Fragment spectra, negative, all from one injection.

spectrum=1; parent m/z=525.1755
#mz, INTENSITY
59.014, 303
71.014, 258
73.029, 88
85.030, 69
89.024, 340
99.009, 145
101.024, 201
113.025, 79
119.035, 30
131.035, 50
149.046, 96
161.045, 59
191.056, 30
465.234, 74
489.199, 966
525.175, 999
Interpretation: Precursor loses HCl to 489.199. Small ions: 149.046 C5H9O5-, 131.035 C5H7O4-, 113.025 C5H5O3-, 101.024 C4H5O3-, 99.009 C4H3O3-, 89.024 C3H5O3-, 85.030 C4H5O2-, 73.029 C3H5O2-, 71.014 C3H3O2-, 59.014 C2H3O2-. Possible markers: 89.024 (lactate). Formula: undetermined. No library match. Energy setting: 27.5.

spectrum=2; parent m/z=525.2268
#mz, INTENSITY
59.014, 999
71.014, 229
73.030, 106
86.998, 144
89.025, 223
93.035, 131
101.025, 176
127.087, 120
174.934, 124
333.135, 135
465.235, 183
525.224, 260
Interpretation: Small ions: 101.025 C4H5O3-, 93.035 C6H5O-, 89.025 C3H5O3-, 73.030 C3H5O2-, 71.014 C3H3O2-, 59.014 C2H3O2-. Possible markers: 89.025 (lactate). Formula: undetermined. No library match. Energy setting: 27.5.

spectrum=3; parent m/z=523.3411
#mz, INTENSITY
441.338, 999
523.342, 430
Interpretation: Candidate ion formulas, none certain: C33H47O5- (68% of fragment height). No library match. Energy setting: 27.5.

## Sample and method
Source given for the study: Crataegus pinnatifida
Mass spectrometer: Q Exactive
Dataset: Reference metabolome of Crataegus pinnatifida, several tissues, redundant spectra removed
